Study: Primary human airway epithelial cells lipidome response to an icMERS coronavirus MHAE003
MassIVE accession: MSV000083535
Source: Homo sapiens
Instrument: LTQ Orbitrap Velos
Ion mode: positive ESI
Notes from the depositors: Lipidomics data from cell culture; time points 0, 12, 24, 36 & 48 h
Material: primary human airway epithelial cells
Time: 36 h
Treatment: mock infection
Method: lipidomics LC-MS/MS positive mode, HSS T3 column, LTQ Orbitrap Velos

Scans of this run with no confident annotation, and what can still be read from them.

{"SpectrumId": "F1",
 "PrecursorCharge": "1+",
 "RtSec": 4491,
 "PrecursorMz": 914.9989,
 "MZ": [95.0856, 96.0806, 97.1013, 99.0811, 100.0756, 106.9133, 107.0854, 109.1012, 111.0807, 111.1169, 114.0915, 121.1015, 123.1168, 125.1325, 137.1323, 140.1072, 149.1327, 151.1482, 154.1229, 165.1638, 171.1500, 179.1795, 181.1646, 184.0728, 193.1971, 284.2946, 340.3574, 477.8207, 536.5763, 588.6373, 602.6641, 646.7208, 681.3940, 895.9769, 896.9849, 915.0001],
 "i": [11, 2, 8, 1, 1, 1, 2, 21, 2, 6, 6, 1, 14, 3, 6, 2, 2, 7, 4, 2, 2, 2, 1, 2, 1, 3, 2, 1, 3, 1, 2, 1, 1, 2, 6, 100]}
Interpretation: Fragments with one fitting formula: 171.1500 C9H19N2O+, 165.1638 C12H21+, 151.1482 C11H19+, 149.1327 C11H17+, 137.1323 C10H17+, 125.1325 C9H17+, 123.1168 C9H15+, 121.1015 C9H13+, 111.1169 C8H15+, 109.1012 C8H13+, 107.0854 C8H11+, 99.0811 C6H11O+, 97.1013 C7H13+, 96.0806 C6H10N+, 95.0856 C7H11+.

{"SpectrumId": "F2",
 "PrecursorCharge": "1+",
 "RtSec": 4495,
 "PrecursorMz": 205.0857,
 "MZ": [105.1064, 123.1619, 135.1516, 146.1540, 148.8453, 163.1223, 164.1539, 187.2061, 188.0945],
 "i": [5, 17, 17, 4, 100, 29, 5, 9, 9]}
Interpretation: Ion formula probably C12H13O3+. This scan alone may not settle the call. Some main peaks are unassigned, so the spectrum may be mixed.

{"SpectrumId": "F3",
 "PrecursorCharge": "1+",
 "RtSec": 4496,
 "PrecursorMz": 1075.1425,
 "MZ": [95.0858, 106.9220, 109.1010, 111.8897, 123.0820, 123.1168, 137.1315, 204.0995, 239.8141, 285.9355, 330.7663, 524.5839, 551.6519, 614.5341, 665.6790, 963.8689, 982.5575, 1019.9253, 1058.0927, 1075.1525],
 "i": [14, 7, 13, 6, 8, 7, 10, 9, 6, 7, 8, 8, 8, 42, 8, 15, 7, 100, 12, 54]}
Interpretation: Fragments with one fitting formula: 123.1168 C9H15+, 109.1010 C8H13+, 95.0858 C7H11+.

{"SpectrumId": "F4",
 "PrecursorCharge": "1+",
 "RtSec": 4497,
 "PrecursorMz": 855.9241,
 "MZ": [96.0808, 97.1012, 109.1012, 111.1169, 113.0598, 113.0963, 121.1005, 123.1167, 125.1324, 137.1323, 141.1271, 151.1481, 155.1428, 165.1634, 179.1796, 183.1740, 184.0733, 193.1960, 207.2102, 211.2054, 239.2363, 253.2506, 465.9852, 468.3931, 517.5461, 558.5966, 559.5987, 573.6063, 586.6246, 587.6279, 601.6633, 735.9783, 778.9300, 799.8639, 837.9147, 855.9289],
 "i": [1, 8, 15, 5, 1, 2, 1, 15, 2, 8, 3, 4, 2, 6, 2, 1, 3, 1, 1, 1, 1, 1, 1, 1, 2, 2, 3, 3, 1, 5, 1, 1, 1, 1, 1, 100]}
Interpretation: Fragments with one fitting formula: 165.1634 C12H21+, 151.1481 C11H19+, 137.1323 C10H17+, 125.1324 C9H17+, 123.1167 C9H15+, 121.1005 C9H13+, 111.1169 C8H15+, 109.1012 C8H13+, 97.1012 C7H13+, 96.0808 C6H10N+.

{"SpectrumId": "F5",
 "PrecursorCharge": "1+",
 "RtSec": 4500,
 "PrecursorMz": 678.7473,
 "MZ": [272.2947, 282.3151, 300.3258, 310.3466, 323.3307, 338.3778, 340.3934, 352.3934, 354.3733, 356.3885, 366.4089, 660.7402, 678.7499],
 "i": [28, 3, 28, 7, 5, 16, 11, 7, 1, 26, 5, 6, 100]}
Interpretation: Losses from the precursor: H2O to 660.7402. Candidate ion formulas, none certain: C46H96NO+, score 0.87. Assuming C46H96NO+: peaks explained: 660.7402 C46H94N+, 366.4089 C25H52N+, 356.3885 C23H50NO+, 354.3733 C23H48NO+, 352.3934 C24H50N+, 340.3934 C23H50N+, 338.3778 C23H48N+, 323.3307 C22H43O+, 310.3466 C21H44N+, 300.3258 C19H42NO+, 282.3151 C19H40N+, 272.2947 C17H38NO+.

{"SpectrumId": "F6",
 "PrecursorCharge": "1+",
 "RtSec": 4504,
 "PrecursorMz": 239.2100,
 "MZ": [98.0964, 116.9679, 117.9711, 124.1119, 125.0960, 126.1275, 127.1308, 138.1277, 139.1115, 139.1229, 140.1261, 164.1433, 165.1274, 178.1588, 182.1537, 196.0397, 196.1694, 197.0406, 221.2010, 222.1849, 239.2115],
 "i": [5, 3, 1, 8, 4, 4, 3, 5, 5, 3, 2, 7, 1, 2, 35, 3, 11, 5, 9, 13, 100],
 "assignment": ["C6H12N+", "", "", "C8H14N+", "C8H13O+", "C8H16N+", "", "C9H16N+", "C9H15O+", "C8H15N2+", "", "C11H18N+ (C3H9NO lost)", "", "C12H20N+ (C2H7NO lost)", "C11H20NO+ (C3H7N lost)", "", "C12H22NO+ (C2H5N lost)", "", "C14H25N2+ (H2O lost)", "C14H24NO+ (NH3 lost)", "C14H27N2O+ (precursor)"]}
Interpretation: Ion C14H27N2O+, likely [M+H]+ of C14H26N2O; structure open. (p = 0.71)

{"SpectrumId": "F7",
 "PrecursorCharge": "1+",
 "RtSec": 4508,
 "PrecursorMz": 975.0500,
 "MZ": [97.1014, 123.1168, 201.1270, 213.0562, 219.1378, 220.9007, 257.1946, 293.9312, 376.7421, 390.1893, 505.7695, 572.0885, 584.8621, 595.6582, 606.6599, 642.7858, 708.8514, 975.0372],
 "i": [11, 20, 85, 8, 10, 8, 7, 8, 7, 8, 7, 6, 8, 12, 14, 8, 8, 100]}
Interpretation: Fragments with one fitting formula: 123.1168 C9H15+, 97.1014 C7H13+.

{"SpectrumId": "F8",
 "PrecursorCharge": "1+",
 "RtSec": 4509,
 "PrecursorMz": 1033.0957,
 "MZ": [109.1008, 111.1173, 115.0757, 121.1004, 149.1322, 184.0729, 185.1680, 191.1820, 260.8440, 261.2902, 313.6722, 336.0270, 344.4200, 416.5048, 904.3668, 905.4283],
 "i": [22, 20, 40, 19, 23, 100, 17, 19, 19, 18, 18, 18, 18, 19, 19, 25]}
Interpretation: Fragments with one fitting formula: 149.1322 C11H17+, 115.0757 C6H11O2+, 111.1173 C8H15+, 109.1008 C8H13+.

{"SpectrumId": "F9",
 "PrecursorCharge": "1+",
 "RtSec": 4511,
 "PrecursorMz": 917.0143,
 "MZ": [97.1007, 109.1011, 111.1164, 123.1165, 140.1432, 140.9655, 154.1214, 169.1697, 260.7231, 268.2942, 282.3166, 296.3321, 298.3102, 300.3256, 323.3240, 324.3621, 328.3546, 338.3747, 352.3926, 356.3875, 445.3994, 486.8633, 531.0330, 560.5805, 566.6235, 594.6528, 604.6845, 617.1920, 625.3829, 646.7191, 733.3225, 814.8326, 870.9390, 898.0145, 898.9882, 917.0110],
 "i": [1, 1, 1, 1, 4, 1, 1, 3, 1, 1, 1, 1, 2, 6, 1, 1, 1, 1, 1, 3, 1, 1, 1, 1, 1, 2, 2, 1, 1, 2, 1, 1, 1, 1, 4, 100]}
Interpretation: Fragments with one fitting formula: 169.1697 C10H21N2+, 140.1432 C9H18N+, 123.1165 C9H15+, 111.1164 C8H15+, 109.1011 C8H13+, 97.1007 C7H13+.

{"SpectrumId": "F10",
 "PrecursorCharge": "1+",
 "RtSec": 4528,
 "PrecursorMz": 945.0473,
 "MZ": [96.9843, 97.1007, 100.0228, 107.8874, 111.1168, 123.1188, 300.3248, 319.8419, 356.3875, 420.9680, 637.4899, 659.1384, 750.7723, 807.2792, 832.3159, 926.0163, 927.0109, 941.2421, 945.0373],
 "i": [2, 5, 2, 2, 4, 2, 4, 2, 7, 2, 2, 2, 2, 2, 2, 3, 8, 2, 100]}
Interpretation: Fragments with one fitting formula: 111.1168 C8H15+, 97.1007 C7H13+.

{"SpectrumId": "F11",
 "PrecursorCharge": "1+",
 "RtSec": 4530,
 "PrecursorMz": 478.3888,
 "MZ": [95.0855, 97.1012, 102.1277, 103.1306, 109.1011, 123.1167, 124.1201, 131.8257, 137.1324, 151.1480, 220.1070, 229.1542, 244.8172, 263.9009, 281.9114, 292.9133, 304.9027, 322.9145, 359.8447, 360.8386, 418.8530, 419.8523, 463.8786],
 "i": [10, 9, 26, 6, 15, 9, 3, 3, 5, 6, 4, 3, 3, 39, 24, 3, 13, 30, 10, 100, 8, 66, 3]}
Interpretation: Fragments with one fitting formula: 151.1480 C11H19+, 137.1324 C10H17+, 123.1167 C9H15+, 109.1011 C8H13+, 102.1277 C6H16N+, 97.1012 C7H13+, 95.0855 C7H11+.

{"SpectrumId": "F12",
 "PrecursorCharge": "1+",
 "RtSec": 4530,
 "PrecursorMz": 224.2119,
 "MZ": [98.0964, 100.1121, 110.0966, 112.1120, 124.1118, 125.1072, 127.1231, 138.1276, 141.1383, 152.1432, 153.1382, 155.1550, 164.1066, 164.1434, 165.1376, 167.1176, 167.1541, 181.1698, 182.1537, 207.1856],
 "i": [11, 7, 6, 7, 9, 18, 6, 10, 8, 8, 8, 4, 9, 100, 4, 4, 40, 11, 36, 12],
 "assignment": ["C6H12N+", "C6H14N+", "C7H12N+", "C7H14N+", "C8H14N+", "C7H13N2+ (C6H13N lost)", "C7H15N2+ (C6H11N lost)", "C9H16N+ (C4H10N2 lost)", "C8H17N2+ (C5H9N lost)", "C10H18N+ (C3H8N2 lost)", "C9H17N2+ (C4H9N lost)", "C9H19N2+ (C4H7N lost)", "", "C11H18N+ (C2H8N2 lost)", "", "", "C10H19N2+ (C3H7N lost)", "C11H21N2+ (C2H5N lost)", "", "C13H23N2+ (NH3 lost)"]}
Interpretation: Ion C13H26N3+, likely [M+H]+ of C13H25N3; structure open. (p = 0.87).
Ranked candidates for C13H25N3 [M+H]+: CC(C)C1N2CC3(C)CN1CC(C)(C2)C3N 11%; none of these 89%

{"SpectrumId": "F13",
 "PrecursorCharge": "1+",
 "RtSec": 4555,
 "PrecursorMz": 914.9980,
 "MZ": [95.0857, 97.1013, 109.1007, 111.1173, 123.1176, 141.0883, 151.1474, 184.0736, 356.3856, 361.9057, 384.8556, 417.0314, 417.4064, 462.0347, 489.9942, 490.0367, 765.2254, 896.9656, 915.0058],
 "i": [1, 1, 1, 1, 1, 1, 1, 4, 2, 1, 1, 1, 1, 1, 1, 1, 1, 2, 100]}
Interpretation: Fragments with one fitting formula: 123.1176 C9H15+, 111.1173 C8H15+, 109.1007 C8H13+, 97.1013 C7H13+, 95.0857 C7H11+.

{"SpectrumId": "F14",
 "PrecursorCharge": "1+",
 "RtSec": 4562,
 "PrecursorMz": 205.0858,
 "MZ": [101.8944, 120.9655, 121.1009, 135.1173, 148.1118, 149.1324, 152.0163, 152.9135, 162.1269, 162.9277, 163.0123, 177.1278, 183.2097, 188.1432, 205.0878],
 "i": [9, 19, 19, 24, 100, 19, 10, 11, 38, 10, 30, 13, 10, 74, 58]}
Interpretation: Ion formula C12H13O3+; adduct and structure open. This scan alone may not settle the call.

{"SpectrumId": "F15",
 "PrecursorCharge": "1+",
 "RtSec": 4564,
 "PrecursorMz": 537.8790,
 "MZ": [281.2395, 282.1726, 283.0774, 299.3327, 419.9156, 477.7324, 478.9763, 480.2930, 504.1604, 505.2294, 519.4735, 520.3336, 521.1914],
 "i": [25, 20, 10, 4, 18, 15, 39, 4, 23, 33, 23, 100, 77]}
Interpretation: Reads as inorganic or metal-containing ion. This scan alone may not settle the call. (p = 0.78)

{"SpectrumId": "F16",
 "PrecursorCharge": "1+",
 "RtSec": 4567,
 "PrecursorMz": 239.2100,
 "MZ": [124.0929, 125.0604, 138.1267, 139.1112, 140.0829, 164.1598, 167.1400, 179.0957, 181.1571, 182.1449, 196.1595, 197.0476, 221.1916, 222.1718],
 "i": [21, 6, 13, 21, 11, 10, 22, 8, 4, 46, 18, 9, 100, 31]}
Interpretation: Ion formula C14H27N2O+; adduct and structure open. This scan alone may not settle the call. Some main peaks are unassigned, so the spectrum may be mixed.
